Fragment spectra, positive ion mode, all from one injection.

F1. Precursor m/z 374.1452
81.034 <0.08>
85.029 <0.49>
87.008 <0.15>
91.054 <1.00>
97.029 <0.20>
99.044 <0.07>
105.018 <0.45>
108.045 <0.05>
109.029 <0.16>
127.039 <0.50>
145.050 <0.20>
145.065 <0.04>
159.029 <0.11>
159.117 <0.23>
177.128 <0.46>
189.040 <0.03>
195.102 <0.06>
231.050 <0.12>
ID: [M+NH4]+ of C16H20O9; a weak lead is O=C(O)CC(=O)OCC1OC(OCc2ccccc2)C(O)C(O)C1O or something close to it. RT 2.3 min.
Peak assignments: 231.050: C9H11O7+ | 195.102: C11H15O3+ | 177.128: C12H17O+ | 159.117: C12H15+ | 159.029: C6H7O5+ | 145.050: C6H9O4+ | 127.039: C6H7O3+ | 109.029: C6H5O2+ | 105.018: C3H5O4+ | 99.044: C5H7O2+ | 97.029: C5H5O2+ | 91.054: C7H7+ | 87.008: C3H3O3+ | 85.029: C4H5O2+ | 81.034: C5H5O+
Possible structures for C16H20O9 [M+NH4]+ (probability): O=C(O)CC(=O)OCC1OC(OCc2ccccc2)C(O)C(O)C1O: 64% | other: 36%

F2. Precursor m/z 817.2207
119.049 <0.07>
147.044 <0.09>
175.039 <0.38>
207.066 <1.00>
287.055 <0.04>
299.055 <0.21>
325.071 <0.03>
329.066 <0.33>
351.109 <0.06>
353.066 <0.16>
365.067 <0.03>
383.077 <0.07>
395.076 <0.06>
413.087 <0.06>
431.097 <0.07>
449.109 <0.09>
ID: [M+H]+ of C38H40O20; a weak lead is 7-O-(6-sinapoylglucosyl)isoorientin, COc1cc(C=CC(=O)OCC2OC(Oc3cc4oc(-c5ccc(O)c(O)c5)cc(=O)c4c(O)c3C3OC(CO)C(O)C(O)C3O)C(O)C(O)C2O)cc(OC)c1O or something close to it. Likely class: Flavonoids. RT 2.4 min.
Peak assignments: 449.109: C21H21O11+ | 431.097: C21H19O10+ | 413.087: C21H17O9+ | 395.076: C21H15O8+ | 383.077: C20H15O8+ | 353.066: C19H13O7+ | 351.109: C17H19O8+ | 329.066: C17H13O7+ | 299.055: C16H11O6+ | 207.066: C11H11O4+ | 175.039: C10H7O3+ | 147.044: C9H7O2+ | 119.049: C8H7O+
Possible structures for C38H40O20 [M+H]+ (probability): 7-O-(6-sinapoylglucosyl)isoorientin, COc1cc(C=CC(=O)OCC2OC(Oc3cc4oc(-c5ccc(O)c(O)c5)cc(=O)c4c(O)c3C3OC(CO)C(O)C(O)C3O)C(O)C(O)C2O)cc(OC)c1O: 27% | other: 73%

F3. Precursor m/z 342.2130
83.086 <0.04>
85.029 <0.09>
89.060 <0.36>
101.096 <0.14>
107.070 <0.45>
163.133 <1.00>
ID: Likely CCCCOCCOCCOC1OC(CO)C(O)C(O)C1O or a close isomer (C14H28O8, [M+NH4]+). Likely class: Organooxygen compounds. RT 2.2 min.
Peak assignments: 163.133: C8H19O3+ | 107.070: C4H11O3+ | 101.096: C6H13O+ | 89.060: C4H9O2+ | 85.029: C4H5O2+
Possible structures for C14H28O8 [M+NH4]+ (probability): CCCCOCCOCCOC1OC(CO)C(O)C(O)C1O: 74% | other: 26%

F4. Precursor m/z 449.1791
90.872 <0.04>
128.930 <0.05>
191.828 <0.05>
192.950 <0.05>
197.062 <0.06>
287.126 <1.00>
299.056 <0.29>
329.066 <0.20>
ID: Precursor loses C6H10O5 to 287.126. No formula scored well. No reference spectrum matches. RT 2.5 min.

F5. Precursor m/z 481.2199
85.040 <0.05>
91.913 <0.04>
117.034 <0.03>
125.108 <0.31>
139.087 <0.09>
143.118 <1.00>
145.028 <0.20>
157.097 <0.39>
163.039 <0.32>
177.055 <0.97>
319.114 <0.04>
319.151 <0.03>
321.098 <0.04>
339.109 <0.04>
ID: By mass alone: 157.097 C7H13N2O2+, 143.118 C7H15N2O+, 139.087 C7H11N2O+, 125.108 C7H13N2+. Candidate ion formulas, none certain: C23H33N2O9+ 0.14. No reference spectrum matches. RT 2.4 min.

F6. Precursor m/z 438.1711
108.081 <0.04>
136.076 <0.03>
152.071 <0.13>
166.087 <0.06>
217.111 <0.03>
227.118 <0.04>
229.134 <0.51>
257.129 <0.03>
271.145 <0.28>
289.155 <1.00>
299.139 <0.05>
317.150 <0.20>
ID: By mass alone: 166.087 C9H12NO2+, 152.071 C8H10NO2+. Candidate ion formulas, none certain: C20H28N3O6S+ 0.16. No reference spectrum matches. RT 2.4 min.

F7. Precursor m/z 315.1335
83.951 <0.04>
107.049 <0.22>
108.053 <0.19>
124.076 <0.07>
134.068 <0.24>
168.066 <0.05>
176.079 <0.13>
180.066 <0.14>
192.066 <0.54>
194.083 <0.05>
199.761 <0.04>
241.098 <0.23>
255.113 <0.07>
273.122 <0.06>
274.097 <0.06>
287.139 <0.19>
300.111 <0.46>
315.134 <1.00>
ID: Best ion formula, uncertain: C17H19N2O4+. RT 2.5 min.
Peak assignments: 315.134: precursor | 300.111: C16H16N2O4+• | 287.139: C16H19N2O3+ loss of CO | 255.113: C15H15N2O2+ loss of C2H4O2 | 241.098: C14H13N2O2+ loss of C3H6O2 | 192.066: C10H10NO3+ | 180.066: C9H10NO3+ | 168.066: C8H10NO3+ | 124.076: C7H10NO+ | 107.049: C7H7O+

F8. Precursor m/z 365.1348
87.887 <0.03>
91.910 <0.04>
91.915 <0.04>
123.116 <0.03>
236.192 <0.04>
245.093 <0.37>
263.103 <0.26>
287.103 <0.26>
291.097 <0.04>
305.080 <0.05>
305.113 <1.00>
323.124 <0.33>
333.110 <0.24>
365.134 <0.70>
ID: C17H21N2O7+; most likely C17H20N2O7 as [M+H]+. No structure assigned. RT 2.3 min.
Peak assignments: 365.134: precursor | 333.110: C16H17N2O6+ loss of CH4O | 323.124: C15H19N2O6+ loss of C2H2O | 305.113: C15H17N2O5+ loss of C2H4O2 | 287.103: C15H15N2O4+ loss of C2H6O3 | 263.103: C13H15N2O4+ | 245.093: C13H13N2O3+

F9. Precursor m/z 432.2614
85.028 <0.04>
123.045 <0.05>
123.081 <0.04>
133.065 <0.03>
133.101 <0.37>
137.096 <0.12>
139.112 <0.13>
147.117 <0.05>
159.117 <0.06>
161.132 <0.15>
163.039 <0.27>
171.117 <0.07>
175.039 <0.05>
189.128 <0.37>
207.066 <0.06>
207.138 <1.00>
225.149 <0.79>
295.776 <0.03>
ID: By mass alone: 171.117 C13H15+, 161.132 C12H17+, 159.117 C12H15+, 147.117 C11H15+, 139.112 C9H15O+, 137.096 C9H13O+, 133.101 C10H13+, 123.045 C7H7O2+. Candidate ion formulas, none certain: C21H38NO8+ 0.24. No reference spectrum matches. RT 2.3 min.

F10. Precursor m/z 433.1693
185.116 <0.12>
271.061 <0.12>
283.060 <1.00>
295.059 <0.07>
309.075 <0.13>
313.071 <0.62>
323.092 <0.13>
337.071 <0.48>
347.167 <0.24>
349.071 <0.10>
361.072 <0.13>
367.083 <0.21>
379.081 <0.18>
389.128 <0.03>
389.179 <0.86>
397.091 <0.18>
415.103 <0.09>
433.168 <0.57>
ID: Best ion formula, uncertain: C17H30NaO11+. RT 2.6 min.

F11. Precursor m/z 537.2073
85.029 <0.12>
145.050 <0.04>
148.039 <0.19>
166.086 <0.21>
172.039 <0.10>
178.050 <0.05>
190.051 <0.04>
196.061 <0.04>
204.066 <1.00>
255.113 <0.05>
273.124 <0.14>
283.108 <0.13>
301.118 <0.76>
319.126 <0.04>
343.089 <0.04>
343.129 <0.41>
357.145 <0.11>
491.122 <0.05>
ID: Best ion formula, uncertain: C25H33N2O11+. RT 2.3 min.
Peak assignments: 357.145: C19H21N2O5+ | 343.129: C18H19N2O5+ | 301.118: C16H17N2O4+ | 283.108: C16H15N2O3+ | 273.124: C15H17N2O3+ | 255.113: C15H15N2O2+ | 204.066: C11H10NO3+ | 196.061: C9H10NO4+ | 178.050: C9H8NO3+ | 172.039: C10H6NO2+ | 166.086: C9H12NO2+ | 148.039: C8H6NO2+ | 85.029: C4H5O2+

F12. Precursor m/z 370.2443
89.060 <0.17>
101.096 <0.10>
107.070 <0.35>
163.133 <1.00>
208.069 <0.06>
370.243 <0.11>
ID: Candidate ion formulas, none certain: C16H36NO8+ 0.66. If right, neutral C16H32O8, [M+NH4]+. Under C16H36NO8+: peaks explained: 163.133 C8H19O3+, 107.070 C4H11O3+, 101.096 C6H13O+, 89.060 C4H9O2+. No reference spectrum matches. RT 2.2 min.

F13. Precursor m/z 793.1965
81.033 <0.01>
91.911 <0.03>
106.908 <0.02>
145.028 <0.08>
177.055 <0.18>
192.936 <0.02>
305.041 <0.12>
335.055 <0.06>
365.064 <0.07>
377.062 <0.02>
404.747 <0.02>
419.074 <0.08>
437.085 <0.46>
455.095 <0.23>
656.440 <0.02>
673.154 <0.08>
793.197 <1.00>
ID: [M+Na]+ of C37H38O18; a weak lead is 6'''-Feruloylsaponarin, COc1cc(C=CC(=O)OCC2OC(Oc3cc4oc(-c5ccc(O)cc5)cc(=O)c4c(O)c3C3OC(CO)C(O)C(O)C3O)C(O)C(O)C2O)ccc1O or something close to it. Likely class: Flavonoids. RT 2.7 min.
Peak assignments: 793.197: precursor | 455.095: C21H20NaO10+ | 437.085: C21H18NaO9+ | 419.074: C21H16NaO8+ | 377.062: C19H14NaO7+ | 365.064: C18H14NaO7+ | 335.055: C19H11O6+ | 177.055: C10H9O3+ | 145.028: C9H5O2+
Possible structures for C37H38O18 [M+Na]+ (probability): 2''-O-(6-feruloylglucosyl)isovitexin, COc1cc(C=CC(=O)OCC2OC(OC3C(c4c(O)cc5oc(-c6ccc(O)cc6)cc(=O)c5c4O)OC(CO)C(O)C3O)C(O)C(O)C2O)ccc1O: 27% | 6'''-Feruloylsaponarin, COc1cc(C=CC(=O)OCC2OC(Oc3cc4oc(-c5ccc(O)cc5)cc(=O)c4c(O)c3C3OC(CO)C(O)C(O)C3O)C(O)C(O)C2O)ccc1O: 12% | other: 61%

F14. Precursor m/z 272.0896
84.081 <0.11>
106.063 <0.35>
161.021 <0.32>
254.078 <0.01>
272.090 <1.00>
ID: C13H15NNaO4+; most likely C13H15NO4 as [M+Na]+. No structure assigned. RT 2.6 min.
Peak assignments: 272.090: precursor | 254.078: C13H13NNaO3+ loss of H2O | 161.021: C7H6NaO3+ | 106.063: C5H9NNa+ | 84.081: C5H10N+
Possible structures for C13H15NO4 [M+Na]+ (probability): 1-(3-hydroxybenzoyl)piperidine-2-carboxylic acid, O=C(O)C1CCCCN1C(=O)c1cccc(O)c1: 17% | other: 83%

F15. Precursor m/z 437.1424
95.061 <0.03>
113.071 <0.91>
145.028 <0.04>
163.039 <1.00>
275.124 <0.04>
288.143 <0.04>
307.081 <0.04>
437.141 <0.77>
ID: By mass alone: 113.071 C5H9N2O+. Candidate ion formulas, none certain: C17H21N6O8+ 0.32. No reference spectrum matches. RT 2.5 min.

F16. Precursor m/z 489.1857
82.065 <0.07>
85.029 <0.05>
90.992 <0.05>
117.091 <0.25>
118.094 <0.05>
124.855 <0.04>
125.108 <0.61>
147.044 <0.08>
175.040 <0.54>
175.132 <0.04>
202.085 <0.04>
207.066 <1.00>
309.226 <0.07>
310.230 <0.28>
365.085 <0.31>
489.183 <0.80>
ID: By mass alone: 125.108 C7H13N2+, 117.091 C6H13O2+, 82.065 C5H8N+. No formula scored well. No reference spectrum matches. RT 2.5 min.

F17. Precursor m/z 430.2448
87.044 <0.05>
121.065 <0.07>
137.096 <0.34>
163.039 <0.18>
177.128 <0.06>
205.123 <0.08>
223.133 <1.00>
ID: Best ion formula, uncertain: C21H36NO8+. RT 2.3 min.
Peak assignments: 223.133: C13H19O3+ | 205.123: C13H17O2+ | 177.128: C12H17O+ | 163.039: C9H7O3+ | 137.096: C9H13O+ | 121.065: C8H9O+ | 87.044: C4H7O2+

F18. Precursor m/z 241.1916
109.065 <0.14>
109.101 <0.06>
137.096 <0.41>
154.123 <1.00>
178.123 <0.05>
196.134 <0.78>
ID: C13H25N2O2+; most likely C13H24N2O2 as [M+H]+. No structure assigned. RT 2.4 min.
Peak assignments: 196.134: C11H18NO2+ loss of C2H7N | 178.123: C11H16NO+ loss of C2H9NO | 154.123: C9H16NO+ loss of C4H9NO | 137.096: C9H13O+ | 109.101: C8H13+ | 109.065: C7H9O+

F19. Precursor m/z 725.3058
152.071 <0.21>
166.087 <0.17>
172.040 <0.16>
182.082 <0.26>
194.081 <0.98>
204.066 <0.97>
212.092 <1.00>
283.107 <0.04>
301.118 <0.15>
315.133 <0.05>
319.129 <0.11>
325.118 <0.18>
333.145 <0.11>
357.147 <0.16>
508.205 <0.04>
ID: By mass alone: 152.071 C8H10NO2+. Candidate ion formulas, none certain: C39H46N2NaO10+ 0.09. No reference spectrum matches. RT 2.6 min.

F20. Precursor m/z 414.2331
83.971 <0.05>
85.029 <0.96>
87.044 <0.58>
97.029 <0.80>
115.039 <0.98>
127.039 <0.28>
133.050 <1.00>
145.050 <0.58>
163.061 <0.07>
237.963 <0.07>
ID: [M+NH4]+ of C17H32O10; a weak lead is hexyl 6-O-pentopyranosylhexopyranoside, CCCCCCOC1OC(COC2OCC(O)C(O)C2O)C(O)C(O)C1O or something close to it. Likely class: Fatty Acyls. RT 2.5 min.
Peak assignments: 163.061: C6H11O5+ | 145.050: C6H9O4+ | 133.050: C5H9O4+ | 127.039: C6H7O3+ | 115.039: C5H7O3+ | 97.029: C5H5O2+ | 87.044: C4H7O2+ | 85.029: C4H5O2+
Possible structures for C17H32O10 [M+NH4]+ (probability): hexyl 6-O-pentopyranosylhexopyranoside, CCCCCCOC1OC(COC2OCC(O)C(O)C2O)C(O)C(O)C1O: 42% | 1-Hexanol arabinosylglucoside, CCCCCCOC1OC(COC2OC(CO)C(O)C2O)C(O)C(O)C1O: 9% | other: 49%

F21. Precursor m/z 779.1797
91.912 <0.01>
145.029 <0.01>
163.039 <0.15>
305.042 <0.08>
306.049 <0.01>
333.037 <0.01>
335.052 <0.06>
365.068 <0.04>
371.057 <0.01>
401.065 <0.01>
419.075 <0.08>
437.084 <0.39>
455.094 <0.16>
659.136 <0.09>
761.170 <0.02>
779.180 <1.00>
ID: [M+Na]+ of C36H36O18; a weak lead is Isovitexin 7-O-(6'''-caffeoyl)-glucopyranoside, O=C(C=Cc1ccc(O)c(O)c1)OCC1OC(Oc2cc3oc(-c4ccc(O)cc4)cc(=O)c3c(O)c2C2OC(CO)C(O)C(O)C2O)C(O)C(O)C1O or something close to it. Likely class: Flavonoids. RT 2.5 min.
Peak assignments: 779.180: precursor | 761.170: C36H34NaO17+ loss of H2O | 659.136: C32H28NaO14+ | 455.094: C21H20NaO10+ | 437.084: C21H18NaO9+ | 419.075: C21H16NaO8+ | 335.052: C17H12NaO6+ | 305.042: C16H10NaO5+ | 163.039: C9H7O3+
Possible structures for C36H36O18 [M+Na]+ (probability): Isovitexin 7-O-(6'''-caffeoyl)-glucopyranoside, O=C(C=Cc1ccc(O)c(O)c1)OCC1OC(Oc2cc3oc(-c4ccc(O)cc4)cc(=O)c3c(O)c2C2OC(CO)C(O)C(O)C2O)C(O)C(O)C1O: 13% | O=C(C=Cc1ccc(O)c(O)c1)OCC1OC(OC2C(c3c(O)cc4oc(-c5ccc(O)cc5)cc(=O)c4c3O)OC(CO)C(O)C2O)C(O)C(O)C1O: 6% | other: 81%

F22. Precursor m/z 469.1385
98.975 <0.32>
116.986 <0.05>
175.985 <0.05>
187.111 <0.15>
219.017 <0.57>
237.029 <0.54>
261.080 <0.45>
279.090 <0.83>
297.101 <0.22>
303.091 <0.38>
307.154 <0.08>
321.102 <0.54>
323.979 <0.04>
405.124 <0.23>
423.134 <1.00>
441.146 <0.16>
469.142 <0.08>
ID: Precursor loses CH2O2 to 423.134, CH2O2 + H2O to 405.124. Candidate ion formulas, none certain: C19H25N4O8S+ 0.08. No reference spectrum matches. RT 2.3 min.

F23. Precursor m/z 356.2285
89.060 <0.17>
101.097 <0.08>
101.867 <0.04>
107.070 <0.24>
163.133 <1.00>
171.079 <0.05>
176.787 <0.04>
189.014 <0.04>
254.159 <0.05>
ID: Best ion formula, uncertain: C15H34NO8+. RT 2.2 min.
Peak assignments: 163.133: C8H19O3+ | 107.070: C4H11O3+ | 101.097: C6H13O+ | 89.060: C4H9O2+

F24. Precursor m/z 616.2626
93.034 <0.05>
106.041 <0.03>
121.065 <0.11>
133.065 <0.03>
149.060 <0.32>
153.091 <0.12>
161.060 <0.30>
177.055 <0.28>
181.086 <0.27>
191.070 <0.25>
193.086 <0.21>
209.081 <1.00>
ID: [M+NH4]+ of C28H38O14; a weak lead is COc1cc(C=CCO)cc(OC)c1OC(CO)C(O)c1cc(OC)c(OC2OC(CO)C(O)C(O)C2O)c(OC)c1 or something close to it. Likely class: Lignan glycosides. RT 2.3 min.
Peak assignments: 209.081: C11H13O4+ | 193.086: C11H13O3+ | 191.070: C11H11O3+ | 181.086: C10H13O3+ | 177.055: C10H9O3+ | 161.060: C10H9O2+ | 153.091: C9H13O2+ | 149.060: C9H9O2+ | 121.065: C8H9O+ | 93.034: C6H5O+
Possible structures for C28H38O14 [M+NH4]+ (probability): COc1cc(C=CCO)cc(OC)c1OC(CO)C(O)c1cc(OC)c(OC2OC(CO)C(O)C(O)C2O)c(OC)c1: 11% | COc1cc(C(O)C(COC2OC(CO)C(O)C(O)C2O)Oc2c(OC)cc(C=CCO)cc2OC)cc(OC)c1O: 9% | COc1cc(C(O)C(CO)Oc2c(OC)cc(C=CCOC3OC(CO)C(O)C(O)C3O)cc2OC)cc(OC)c1O: 4% | COc1cc(C(O)C(COC2C(O)OC(CO)C(O)C2O)Oc2c(OC)cc(C=CCO)cc2OC)cc(OC)c1O: 3% | other: 73%

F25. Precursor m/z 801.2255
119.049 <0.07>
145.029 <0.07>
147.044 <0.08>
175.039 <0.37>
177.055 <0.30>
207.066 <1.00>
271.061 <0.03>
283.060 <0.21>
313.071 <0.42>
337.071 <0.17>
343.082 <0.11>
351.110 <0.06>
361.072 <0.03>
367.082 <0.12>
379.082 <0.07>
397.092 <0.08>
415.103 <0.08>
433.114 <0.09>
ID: [M+H]+ of C38H40O19; a weak lead is 6'''-O-Sinapoylsaponarin, COc1cc(C=CC(=O)OCC2OC(Oc3cc4oc(-c5ccc(O)cc5)cc(=O)c4c(O)c3C3OC(CO)C(O)C(O)C3O)C(O)C(O)C2O)cc(OC)c1O or something close to it. Likely class: Flavonoids. RT 2.6 min.
Peak assignments: 433.114: C21H21O10+ | 415.103: C21H19O9+ | 397.092: C21H17O8+ | 379.082: C21H15O7+ | 367.082: C20H15O7+ | 343.082: C18H15O7+ | 337.071: C19H13O6+ | 313.071: C17H13O6+ | 283.060: C16H11O5+ | 207.066: C11H11O4+ | 177.055: C10H9O3+ | 175.039: C10H7O3+ | 147.044: C9H7O2+ | 145.029: C9H5O2+ | 119.049: C8H7O+
Possible structures for C38H40O19 [M+H]+ (probability): 6'''-O-Sinapoylsaponarin, COc1cc(C=CC(=O)OCC2OC(Oc3cc4oc(-c5ccc(O)cc5)cc(=O)c4c(O)c3C3OC(CO)C(O)C(O)C3O)C(O)C(O)C2O)cc(OC)c1O: 15% | 2''-O-(6-sinapoylglucosyl)isovitexin, COc1cc(C=CC(=O)OCC2OC(OC3C(c4c(O)cc5oc(-c6ccc(O)cc6)cc(=O)c5c4O)OC(CO)C(O)C3O)C(O)C(O)C2O)cc(OC)c1O: 9% | other: 76%

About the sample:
Species: Cucumis melo
MS platform: Q Exactive
Treatment: Pseudomonas 1606 and 3610 together
Material: leaf 3
Project: bacterized plants
Keywords: Bacterized plants
Repository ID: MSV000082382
